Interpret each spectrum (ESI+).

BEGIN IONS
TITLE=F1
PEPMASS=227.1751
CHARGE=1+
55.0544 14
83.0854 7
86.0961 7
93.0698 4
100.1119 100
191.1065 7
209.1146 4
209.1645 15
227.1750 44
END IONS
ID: Best ion formula, uncertain: C12H23N2O2+. Elutes at 240 s.
Peak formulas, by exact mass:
  55.0544 C4H7+
  83.0854 C6H11+
  86.0961 C5H12N+
  93.0698 C7H9+
  100.1119 C6H14N+
  209.1645 C12H21N2O+
  227.1750 precursor

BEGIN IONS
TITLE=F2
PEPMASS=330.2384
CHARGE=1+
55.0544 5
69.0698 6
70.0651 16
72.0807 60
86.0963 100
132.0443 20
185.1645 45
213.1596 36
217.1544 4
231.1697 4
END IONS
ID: [M+H]+ of C16H31N3O4; a weak lead is Val-Val-Ile, CCC(C)C(NC(=O)C(NC(=O)C(N)C(C)C)C(C)C)C(=O)O or something close to it. Elutes at 240 s.
Candidates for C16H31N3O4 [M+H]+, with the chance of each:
  Val-Val-Ile, CCC(C)C(NC(=O)C(NC(=O)C(N)C(C)C)C(C)C)C(=O)O: 21%
  Val-Ile-Val, CCC(C)C(NC(=O)C(N)C(C)C)C(=O)NC(C(=O)O)C(C)C: 13%
  something else: 66%
Peak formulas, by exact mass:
  55.0544 C4H7+
  69.0698 C5H9+
  70.0651 C4H8N+
  72.0807 C4H10N+
  86.0963 C5H12N+
  132.0443 C8H6NO+
  185.1645 C10H21N2O+
  213.1596 C11H21N2O2+
  217.1544 C10H21N2O3+
  231.1697 C11H23N2O3+

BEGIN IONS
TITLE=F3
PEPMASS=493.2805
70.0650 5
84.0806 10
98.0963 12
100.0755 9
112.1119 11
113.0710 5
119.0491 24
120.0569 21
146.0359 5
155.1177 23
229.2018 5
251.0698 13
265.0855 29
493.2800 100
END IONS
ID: Ion C28H37N4O4+, likely [M+H]+ of C28H36N4O4; structure open. Elutes at 241 s.
Candidates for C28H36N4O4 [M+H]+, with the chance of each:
  O=C1C2c3cc(ccc3OC2c2ccc(O)cc2)C2CC(O)=NCCCN1CCCCNCCCN2: 24%
  O=C1CC2NCCCNCCCCN(CCCN1)C(=O)C=Cc1ccc(O)c(c1)Oc1ccc2cc1: 20%
  O=C1CC2NCCCNCCCCN(CCCN1)C(=O)C1c3c(cccc32)OC1c1ccc(O)cc1: 6%
  O=C1CC2NCCCCNCCCN(CCCN1)C(=O)C1c3cc2ccc3OC1c1ccc(O)cc1: 3%
  something else: 47%
Peak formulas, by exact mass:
  70.0650 C4H8N+
  84.0806 C5H10N+
  98.0963 C6H12N+
  100.0755 C5H10NO+
  112.1119 C7H14N+
  113.0710 C5H9N2O+
  119.0491 C8H7O+
  120.0569 C8H8O+•
  146.0359 C9H6O2+•
  155.1177 C8H15N2O+
  229.2018 C11H25N4O+
  251.0698 C16H11O3+
  265.0855 C17H13O3+
  493.2800 precursor

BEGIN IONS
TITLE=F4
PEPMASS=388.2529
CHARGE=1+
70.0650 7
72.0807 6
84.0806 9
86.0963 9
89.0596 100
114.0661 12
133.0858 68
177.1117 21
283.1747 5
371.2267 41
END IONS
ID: Likely Octaethylene glycol, OCCOCCOCCOCCOCCOCCOCCOCCO (C16H34O9, [M+NH4]+). Likely class: Organooxygen compounds. Elutes at 242 s.
Candidates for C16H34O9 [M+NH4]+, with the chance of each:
  Octaethylene glycol, OCCOCCOCCOCCOCCOCCOCCOCCO: 89%
  something else: 11%
Peak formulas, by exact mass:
  89.0596 C4H9O2+
  133.0858 C6H13O3+
  177.1117 C8H17O4+
  283.1747 C12H27O7+
  371.2267 C16H35O9+

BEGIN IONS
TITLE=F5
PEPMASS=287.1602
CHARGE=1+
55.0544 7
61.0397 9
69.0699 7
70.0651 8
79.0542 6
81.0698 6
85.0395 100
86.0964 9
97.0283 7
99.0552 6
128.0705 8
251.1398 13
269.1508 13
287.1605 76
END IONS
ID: Best ion formula, uncertain: C13H23N2O5+. Elutes at 242 s.
Peak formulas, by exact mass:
  55.0544 C4H7+
  69.0699 C5H9+
  70.0651 C4H8N+
  79.0542 C6H7+
  81.0698 C6H9+
  85.0395 C3H5N2O+
  86.0964 C5H12N+
  97.0283 C5H5O2+
  99.0552 C4H7N2O+
  128.0705 C6H10NO2+
  287.1605 precursor

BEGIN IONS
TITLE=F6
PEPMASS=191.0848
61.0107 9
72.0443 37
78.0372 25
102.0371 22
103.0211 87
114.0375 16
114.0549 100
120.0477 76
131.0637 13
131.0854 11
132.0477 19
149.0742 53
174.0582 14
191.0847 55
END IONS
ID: Ion C7H15N2O2S+, likely [M+H]+ of C7H14N2O2S; structure open. Likely class: Carboxylic acids and derivatives. Elutes at 242 s.
Candidates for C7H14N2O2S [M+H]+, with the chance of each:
  S-[2-(3-aminopropanoylamino)ethyl] ethanethioate, CC(=O)SCCNC(=O)CCN: 38%
  CC(=O)NCCC(=O)SCCN (in silico): 4%
  something else: 58%
Peak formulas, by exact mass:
  61.0107 C2H5S+
  72.0443 C3H6NO+
  78.0372 C2H8NS+
  102.0371 C4H8NS+
  103.0211 C4H7OS+
  114.0375 C5H8NS+
  114.0549 C5H8NO2+
  120.0477 C4H10NOS+
  131.0637 C5H11N2S+
  132.0477 C5H10NOS+
  149.0742 C5H13N2OS+
  174.0582 C7H12NO2S+
  191.0847 precursor

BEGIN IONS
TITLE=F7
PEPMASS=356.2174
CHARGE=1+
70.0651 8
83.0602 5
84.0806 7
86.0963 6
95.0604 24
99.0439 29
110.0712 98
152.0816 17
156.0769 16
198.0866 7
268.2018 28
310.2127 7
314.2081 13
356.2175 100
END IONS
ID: Likely N(alpha)-acetyl-N(tele)-(1,4-dihydroxynonan-3-yl)-histidine, CCCCCC(O)C(CCO)n1cnc(CC(NC(C)=O)C(=O)O)c1 (C17H29N3O5, [M+H]+). Likely class: Carboxylic acids and derivatives. Elutes at 242 s.
Candidates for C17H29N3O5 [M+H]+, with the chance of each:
  N(alpha)-acetyl-N(tele)-(1,4-dihydroxynonan-3-yl)-histidine, CCCCCC(O)C(CCO)n1cnc(CC(NC(C)=O)C(=O)O)c1: 77%
  something else: 23%
Peak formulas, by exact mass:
  70.0651 C4H8N+
  83.0602 C4H7N2+
  84.0806 C5H10N+
  86.0963 C5H12N+
  95.0604 C5H7N2+
  99.0439 C5H7O2+
  110.0712 C5H8N3+ histidine immonium
  152.0816 C7H10N3O+
  156.0769 C6H10N3O2+
  198.0866 C8H12N3O3+
  268.2018 C14H26N3O2+
  310.2127 C16H28N3O3+
  356.2175 precursor

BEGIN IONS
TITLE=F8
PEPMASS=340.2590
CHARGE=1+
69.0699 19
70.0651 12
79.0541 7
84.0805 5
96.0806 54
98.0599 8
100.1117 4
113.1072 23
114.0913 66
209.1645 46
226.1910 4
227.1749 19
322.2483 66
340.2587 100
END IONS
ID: Likely O=C1CCCCCNC(=O)CCCCCNC(=O)CCCCCN1 (C18H33N3O3, [M+H]+). Likely class: Lactams. Elutes at 243 s.
Candidates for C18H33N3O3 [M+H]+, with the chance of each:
  O=C1CCCCCNC(=O)CCCCCNC(=O)CCCCCN1: 74%
  something else: 26%
Peak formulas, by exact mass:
  69.0699 C5H9+
  70.0651 C4H8N+
  79.0541 C6H7+
  84.0805 C5H10N+
  96.0806 C6H10N+
  98.0599 C5H8NO+
  100.1117 C6H14N+
  113.1072 C6H13N2+
  114.0913 C6H12NO+
  209.1645 C12H21N2O+
  226.1910 C12H24N3O+
  227.1749 C12H23N2O2+
  322.2483 C18H32N3O2+
  340.2587 precursor

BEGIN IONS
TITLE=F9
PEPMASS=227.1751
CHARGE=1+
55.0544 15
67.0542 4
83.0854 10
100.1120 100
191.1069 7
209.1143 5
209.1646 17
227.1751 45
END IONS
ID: Best ion formula, uncertain: C12H23N2O2+. Elutes at 243 s.
Peak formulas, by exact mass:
  55.0544 C4H7+
  67.0542 C5H7+
  83.0854 C6H11+
  100.1120 C6H14N+
  209.1646 C12H21N2O+
  227.1751 precursor

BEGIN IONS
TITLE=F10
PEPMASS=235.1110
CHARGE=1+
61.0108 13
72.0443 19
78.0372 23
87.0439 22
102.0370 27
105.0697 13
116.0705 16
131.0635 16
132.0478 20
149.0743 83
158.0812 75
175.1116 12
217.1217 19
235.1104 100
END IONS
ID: Ion C9H19N2O3S+, likely [M+H]+ of C9H18N2O3S; structure open. Elutes at 244 s.
Candidates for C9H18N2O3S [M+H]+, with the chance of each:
  CC(O)CC(=O)NCCC(=O)NCCS (in silico): 13%
  something else: 87%
Peak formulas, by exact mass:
  61.0108 C2H5S+
  72.0443 C3H6NO+
  78.0372 C2H8NS+
  87.0439 C4H7O2+
  102.0370 C4H8NS+
  105.0697 C8H9+
  116.0705 C5H10NO2+
  131.0635 C5H11N2S+
  132.0478 C5H10NOS+
  149.0743 C5H13N2OS+
  158.0812 C7H12NO3+
  235.1104 precursor

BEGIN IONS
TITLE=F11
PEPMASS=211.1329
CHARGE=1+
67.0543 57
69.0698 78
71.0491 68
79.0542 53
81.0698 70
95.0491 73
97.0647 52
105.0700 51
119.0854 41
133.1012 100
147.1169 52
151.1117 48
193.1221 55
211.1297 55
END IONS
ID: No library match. Formula: undetermined. Losses from the precursor: H2O to 193.1221, C2H4O2 to 151.1117, CH2O2 + H2O to 147.1169. By mass alone: 151.1117 C10H15O+, 147.1169 C11H15+, 133.1012 C10H13+, 119.0854 C9H11+, 105.0700 C8H9+, 97.0647 C6H9O+, 95.0491 C6H7O+, 81.0698 C6H9+, 79.0542 C6H7+, 71.0491 C4H7O+, 69.0698 C5H9+, 67.0543 C5H7+. Elutes at 244 s.

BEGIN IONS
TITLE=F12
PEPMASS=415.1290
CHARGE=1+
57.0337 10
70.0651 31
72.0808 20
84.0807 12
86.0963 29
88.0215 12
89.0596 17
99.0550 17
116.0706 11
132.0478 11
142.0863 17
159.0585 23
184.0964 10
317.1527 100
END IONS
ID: Likely CCC(=O)SCCNC(=O)CCNC(=O)C(O)C(C)(C)COP(=O)(O)O (C14H27N2O8PS, [M+H]+). Likely class: Carboxylic acids and derivatives. Elutes at 245 s.
Candidates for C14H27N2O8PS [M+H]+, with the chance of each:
  CCC(=O)SCCNC(=O)CCNC(=O)C(O)C(C)(C)COP(=O)(O)O: 76%
  something else: 24%
Peak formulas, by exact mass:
  57.0337 C3H5O+
  70.0651 C4H8N+
  72.0808 C4H10N+
  84.0807 C5H10N+
  86.0963 C5H12N+
  88.0215 C3H6NS+
  89.0596 C4H9O2+
  99.0550 C4H7N2O+
  116.0706 C5H10NO2+
  132.0478 C5H10NOS+
  142.0863 C7H12NO2+
  159.0585 C6H11N2OS+
  184.0964 C9H14NO3+
  317.1527 C14H25N2O4S+

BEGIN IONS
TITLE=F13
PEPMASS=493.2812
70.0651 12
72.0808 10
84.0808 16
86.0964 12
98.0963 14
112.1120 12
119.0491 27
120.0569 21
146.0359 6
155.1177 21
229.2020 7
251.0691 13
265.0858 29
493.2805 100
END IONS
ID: Ion C28H37N4O4+, likely [M+H]+ of C28H36N4O4; structure open. Elutes at 245 s.
Candidates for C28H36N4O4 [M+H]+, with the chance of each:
  O=C1C2c3cc(ccc3OC2c2ccc(O)cc2)C2CC(O)=NCCCN1CCCCNCCCN2: 24%
  O=C1CC2NCCCNCCCCN(CCCN1)C(=O)C=Cc1ccc(O)c(c1)Oc1ccc2cc1: 20%
  O=C1CC2NCCCNCCCCN(CCCN1)C(=O)C1c3c(cccc32)OC1c1ccc(O)cc1: 6%
  O=C1CC2NCCCCNCCCN(CCCN1)C(=O)C1c3cc2ccc3OC1c1ccc(O)cc1: 3%
  something else: 47%
Peak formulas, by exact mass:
  70.0651 C4H8N+
  72.0808 C4H10N+
  84.0808 C5H10N+
  86.0964 C5H12N+
  98.0963 C6H12N+
  112.1120 C7H14N+
  119.0491 C8H7O+
  120.0569 C8H8O+•
  146.0359 C9H6O2+•
  155.1177 C8H15N2O+
  229.2020 C11H25N4O+
  251.0691 C16H11O3+
  265.0858 C17H13O3+
  493.2805 precursor

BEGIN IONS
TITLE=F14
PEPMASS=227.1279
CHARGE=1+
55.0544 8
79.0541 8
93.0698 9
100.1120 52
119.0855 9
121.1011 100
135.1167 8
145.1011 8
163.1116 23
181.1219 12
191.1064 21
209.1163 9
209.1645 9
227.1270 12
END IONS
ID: Ion C12H19O4+, likely [M+H]+ of C12H18O4; structure open. Elutes at 245 s.
Candidates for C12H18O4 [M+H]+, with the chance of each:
  12-hydroxyjasmonic acid, O=C(O)CC1CCC(=O)C1CC=CCCO: 14%
  5-[4-(5-oxooxolan-2-yl)butyl]oxolan-2-one, O=C1CCC(CCCCC2CCC(=O)O2)O1: 14%
  something else: 72%
Peak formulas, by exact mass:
  55.0544 C4H7+
  79.0541 C6H7+
  93.0698 C7H9+
  119.0855 C9H11+
  121.1011 C9H13+
  135.1167 C10H15+
  145.1011 C11H13+
  163.1116 C11H15O+
  181.1219 C11H17O2+
  191.1064 C12H15O2+
  209.1163 C12H17O3+
  227.1270 precursor

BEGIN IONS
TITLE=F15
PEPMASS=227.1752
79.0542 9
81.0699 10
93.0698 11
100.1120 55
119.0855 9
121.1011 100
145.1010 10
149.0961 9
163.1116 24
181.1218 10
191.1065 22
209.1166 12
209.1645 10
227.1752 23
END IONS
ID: Best ion formula, uncertain: C12H23N2O2+. This scan alone may not settle the call. Elutes at 249 s.
Peak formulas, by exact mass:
  79.0542 C6H7+
  81.0699 C6H9+
  93.0698 C7H9+
  100.1120 C6H14N+
  119.0855 C9H11+
  121.1011 C9H13+
  145.1010 C11H13+
  149.0961 C10H13O+
  163.1116 C11H15O+
  181.1218 C11H17O2+
  209.1645 C12H21N2O+
  227.1752 precursor

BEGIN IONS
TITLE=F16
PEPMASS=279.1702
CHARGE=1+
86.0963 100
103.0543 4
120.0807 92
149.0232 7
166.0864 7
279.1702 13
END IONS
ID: [M+H]+ of C15H22N2O3; a weak lead is H-Ile-Phe, CCC(C)C(N)C(=O)NC(Cc1ccccc1)C(=O)O or something close to it. Likely class: Carboxylic acids and derivatives. Elutes at 252 s.
Candidates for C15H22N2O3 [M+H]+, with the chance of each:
  H-Leu-Phe-OH, CC(C)CC(N)C(=O)NC(Cc1ccccc1)C(=O)O: 12%
  H-Phe-Leu-OH, CC(C)CC(NC(=O)C(N)Cc1ccccc1)C(=O)O: 6%
  H-Ile-Phe, CCC(C)C(N)C(=O)NC(Cc1ccccc1)C(=O)O: 5%
  Phenylalanylisoleucine, CCC(C)C(NC(=O)C(N)Cc1ccccc1)C(=O)O: 3%
  something else: 74%
Peak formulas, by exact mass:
  86.0963 C5H12N+
  103.0543 C8H7+
  120.0807 C8H10N+
  149.0232 C8H5O3+
  166.0864 C9H12NO2+
  279.1702 precursor

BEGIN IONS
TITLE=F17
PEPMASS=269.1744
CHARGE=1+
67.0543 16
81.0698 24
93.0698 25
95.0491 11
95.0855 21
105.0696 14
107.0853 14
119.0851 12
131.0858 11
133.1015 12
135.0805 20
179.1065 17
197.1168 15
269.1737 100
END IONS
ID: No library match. Formula: undetermined. By mass alone: 135.0805 C9H11O+, 133.1015 C10H13+, 119.0851 C9H11+, 107.0853 C8H11+, 105.0696 C8H9+, 95.0855 C7H11+, 95.0491 C6H7O+, 93.0698 C7H9+, 81.0698 C6H9+, 67.0543 C5H7+. Elutes at 254 s.

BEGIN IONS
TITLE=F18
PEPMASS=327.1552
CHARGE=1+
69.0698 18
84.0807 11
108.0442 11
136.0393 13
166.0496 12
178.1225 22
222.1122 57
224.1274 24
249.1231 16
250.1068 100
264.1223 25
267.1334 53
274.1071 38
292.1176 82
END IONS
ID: Ion C15H23N2O6+, likely [M+H]+ of C15H22N2O6; structure open. Elutes at 255 s.
Peak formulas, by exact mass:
  69.0698 C5H9+
  84.0807 C5H10N+
  108.0442 C6H6NO+
  136.0393 C7H6NO2+
  166.0496 C8H8NO3+
  178.1225 C11H16NO+
  222.1122 C12H16NO3+
  224.1274 C12H18NO3+
  249.1231 C13H17N2O3+
  250.1068 C13H16NO4+
  264.1223 C14H18NO4+
  267.1334 C13H19N2O4+
  274.1071 C15H16NO4+
  292.1176 C15H18NO5+

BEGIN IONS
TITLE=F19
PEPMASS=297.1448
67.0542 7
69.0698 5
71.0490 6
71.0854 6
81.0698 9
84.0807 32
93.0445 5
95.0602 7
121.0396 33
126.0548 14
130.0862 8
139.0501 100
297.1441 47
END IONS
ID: Best ion formula, uncertain: C14H21N2O5+. Elutes at 256 s.
Peak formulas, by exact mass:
  67.0542 C5H7+
  69.0698 C5H9+
  71.0490 C4H7O+
  71.0854 C5H11+
  81.0698 C6H9+
  84.0807 C5H10N+
  93.0445 C5H5N2+
  95.0602 C5H7N2+
  121.0396 C6H5N2O+
  126.0548 C6H8NO2+
  130.0862 C6H12NO2+
  139.0501 C6H7N2O2+
  297.1441 precursor

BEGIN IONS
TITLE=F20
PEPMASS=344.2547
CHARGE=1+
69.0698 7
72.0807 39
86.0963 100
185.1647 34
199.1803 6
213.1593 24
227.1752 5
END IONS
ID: [M+H]+ of C17H33N3O4; a weak lead is Val-Leu-Ile, CCC(C)C(NC(=O)C(CC(C)C)NC(=O)C(N)C(C)C)C(=O)O or something close to it. Elutes at 256 s.
Candidates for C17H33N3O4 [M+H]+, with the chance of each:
  Val-Ile-Ile, CCC(C)C(NC(=O)C(NC(=O)C(N)C(C)C)C(C)CC)C(=O)O: 6%
  Val-Ile-Leu, CCC(C)C(NC(=O)C(N)C(C)C)C(=O)NC(CC(C)C)C(=O)O: 4%
  Val-Leu-Ile, CCC(C)C(NC(=O)C(CC(C)C)NC(=O)C(N)C(C)C)C(=O)O: 3%
  something else: 87%
Peak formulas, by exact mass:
  69.0698 C5H9+
  72.0807 C4H10N+
  86.0963 C5H12N+
  185.1647 C10H21N2O+
  199.1803 C11H23N2O+
  213.1593 C11H21N2O2+
  227.1752 C12H23N2O2+

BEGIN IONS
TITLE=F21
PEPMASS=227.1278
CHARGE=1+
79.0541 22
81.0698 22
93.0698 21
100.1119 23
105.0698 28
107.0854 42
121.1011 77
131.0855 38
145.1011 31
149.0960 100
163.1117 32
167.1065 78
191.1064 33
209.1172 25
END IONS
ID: Ion C12H19O4+, likely [M+H]+ of C12H18O4; structure open. Elutes at 257 s.
Peak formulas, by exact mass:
  79.0541 C6H7+
  81.0698 C6H9+
  93.0698 C7H9+
  105.0698 C8H9+
  107.0854 C8H11+
  121.1011 C9H13+
  131.0855 C10H11+
  145.1011 C11H13+
  149.0960 C10H13O+
  163.1117 C11H15O+
  167.1065 C10H15O2+
  191.1064 C12H15O2+
  209.1172 C12H17O3+

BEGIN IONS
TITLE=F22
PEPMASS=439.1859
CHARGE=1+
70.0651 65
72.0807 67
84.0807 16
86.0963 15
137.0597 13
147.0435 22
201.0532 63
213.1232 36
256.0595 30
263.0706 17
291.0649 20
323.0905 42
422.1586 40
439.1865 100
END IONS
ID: Ion C24H27N2O6+, likely [M+H]+ of C24H26N2O6; structure open. This scan alone may not settle the call. Elutes at 258 s.
Peak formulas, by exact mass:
  70.0651 C4H8N+
  72.0807 C4H10N+
  84.0807 C5H10N+
  86.0963 C5H12N+
  137.0597 C8H9O2+
  147.0435 C9H7O2+
  213.1232 C10H17N2O3+
  256.0595 C14H10NO4+
  263.0706 C17H11O3+
  291.0649 C18H11O4+
  323.0905 C19H15O5+
  422.1586 C24H24NO6+
  439.1865 precursor

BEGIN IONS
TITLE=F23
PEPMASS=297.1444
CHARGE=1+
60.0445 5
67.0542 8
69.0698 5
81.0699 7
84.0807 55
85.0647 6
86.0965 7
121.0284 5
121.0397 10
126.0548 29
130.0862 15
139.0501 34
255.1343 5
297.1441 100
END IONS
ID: Best ion formula, uncertain: C14H21N2O5+. Elutes at 260 s.
Peak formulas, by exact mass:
  60.0445 C2H6NO+
  67.0542 C5H7+
  69.0698 C5H9+
  81.0699 C6H9+
  84.0807 C5H10N+
  85.0647 C5H9O+
  86.0965 C5H12N+
  121.0284 C7H5O2+
  121.0397 C6H5N2O+
  126.0548 C6H8NO2+
  130.0862 C6H12NO2+
  139.0501 C6H7N2O2+
  255.1343 C12H19N2O4+
  297.1441 precursor

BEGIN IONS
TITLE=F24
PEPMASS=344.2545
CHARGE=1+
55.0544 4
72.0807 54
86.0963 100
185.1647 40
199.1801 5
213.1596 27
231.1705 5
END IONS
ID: [M+H]+ of C17H33N3O4; a weak lead is Val-Leu-Ile, CCC(C)C(NC(=O)C(CC(C)C)NC(=O)C(N)C(C)C)C(=O)O or something close to it. Likely class: Polypeptides. Elutes at 260 s.
Candidates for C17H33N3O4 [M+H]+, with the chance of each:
  Val-Ile-Ile, CCC(C)C(NC(=O)C(NC(=O)C(N)C(C)C)C(C)CC)C(=O)O: 6%
  Val-Ile-Leu, CCC(C)C(NC(=O)C(N)C(C)C)C(=O)NC(CC(C)C)C(=O)O: 4%
  Val-Leu-Ile, CCC(C)C(NC(=O)C(CC(C)C)NC(=O)C(N)C(C)C)C(=O)O: 3%
  something else: 87%
Peak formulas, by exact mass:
  55.0544 C4H7+
  72.0807 C4H10N+
  86.0963 C5H12N+
  185.1647 C10H21N2O+
  199.1801 C11H23N2O+
  213.1596 C11H21N2O2+
  231.1705 C11H23N2O3+

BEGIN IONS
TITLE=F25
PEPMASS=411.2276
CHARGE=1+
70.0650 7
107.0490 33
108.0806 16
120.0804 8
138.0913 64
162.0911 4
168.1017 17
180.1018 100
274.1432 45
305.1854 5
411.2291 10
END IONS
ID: Ion C24H31N2O4+, likely [M+H]+ of C24H30N2O4; structure open. Elutes at 260 s.
Peak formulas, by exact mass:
  70.0650 C4H8N+
  107.0490 C7H7O+
  108.0806 C7H10N+
  120.0804 C8H10N+
  138.0913 C8H12NO+
  162.0911 C10H12NO+
  168.1017 C9H14NO2+
  180.1018 C10H14NO2+
  274.1432 C16H20NO3+
  305.1854 C17H25N2O3+
  411.2291 precursor

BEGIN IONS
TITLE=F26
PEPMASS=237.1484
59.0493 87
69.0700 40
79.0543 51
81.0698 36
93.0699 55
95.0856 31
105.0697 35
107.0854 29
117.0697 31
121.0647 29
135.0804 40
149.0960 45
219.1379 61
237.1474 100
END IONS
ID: Ion C14H21O3+, likely [M+H]+ of C14H20O3; structure open. Elutes at 261 s.
Candidates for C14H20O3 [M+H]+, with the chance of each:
  CCCC=CC=CC1CCC(=O)C(O)=C1CO: 6%
  CCCC=CC=CC1=C(CO)C(=O)CC(O)C1: 5%
  foedanolide, CCCCC1C(=O)C(C)=C(C)C12CCC(=O)O2: 3%
  something else: 86%
Peak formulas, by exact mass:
  59.0493 C3H7O+
  69.0700 C5H9+
  79.0543 C6H7+
  81.0698 C6H9+
  93.0699 C7H9+
  95.0856 C7H11+
  105.0697 C8H9+
  107.0854 C8H11+
  117.0697 C9H9+
  121.0647 C8H9O+
  135.0804 C9H11O+
  149.0960 C10H13O+
  219.1379 C14H19O2+
  237.1474 precursor

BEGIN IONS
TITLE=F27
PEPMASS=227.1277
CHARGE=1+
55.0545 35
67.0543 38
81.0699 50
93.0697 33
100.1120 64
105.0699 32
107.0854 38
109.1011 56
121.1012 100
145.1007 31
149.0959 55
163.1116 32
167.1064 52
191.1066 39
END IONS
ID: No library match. Formula: undetermined. Losses from the precursor: 2 H2O to 191.1066, C2H4O2 to 167.1064, CH2O2 + H2O to 163.1116, C6H10O4 to 81.0699. By mass alone: 163.1116 C11H15O+, 149.0959 C10H13O+, 121.1012 C9H13+, 109.1011 C8H13+, 107.0854 C8H11+, 105.0699 C8H9+, 93.0697 C7H9+, 81.0699 C6H9+, 67.0543 C5H7+, 55.0545 C4H7+. Elutes at 261 s.

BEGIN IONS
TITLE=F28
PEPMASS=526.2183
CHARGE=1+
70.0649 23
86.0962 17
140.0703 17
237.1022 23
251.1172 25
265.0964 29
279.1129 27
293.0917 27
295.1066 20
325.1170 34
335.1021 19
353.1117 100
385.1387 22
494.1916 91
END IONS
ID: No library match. Formula: undetermined. Losses from the precursor: CH4O to 494.1916. By mass alone: 140.0703 C7H10NO2+, 86.0962 C5H12N+, 70.0649 C4H8N+. Elutes at 263 s.

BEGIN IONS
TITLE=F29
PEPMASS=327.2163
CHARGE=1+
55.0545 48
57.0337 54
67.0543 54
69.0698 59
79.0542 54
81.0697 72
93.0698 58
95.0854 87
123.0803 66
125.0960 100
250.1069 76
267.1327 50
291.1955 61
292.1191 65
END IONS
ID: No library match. Formula: undetermined. Losses from the precursor: 2 H2O to 291.1955. By mass alone: 125.0960 C8H13O+, 123.0803 C8H11O+, 95.0854 C7H11+, 93.0698 C7H9+, 81.0697 C6H9+, 79.0542 C6H7+, 69.0698 C5H9+, 67.0543 C5H7+, 57.0337 C3H5O+, 55.0545 C4H7+. Elutes at 263 s.

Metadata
Organism or sample type: Mus musculus
MS platform: Q Exactive
Preparation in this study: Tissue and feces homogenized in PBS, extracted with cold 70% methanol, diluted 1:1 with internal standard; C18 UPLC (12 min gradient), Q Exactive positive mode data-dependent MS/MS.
Genotype: wild type
Extract: 70% methanol
Material: feces
Data set: BAAT knockout mouse metabolome
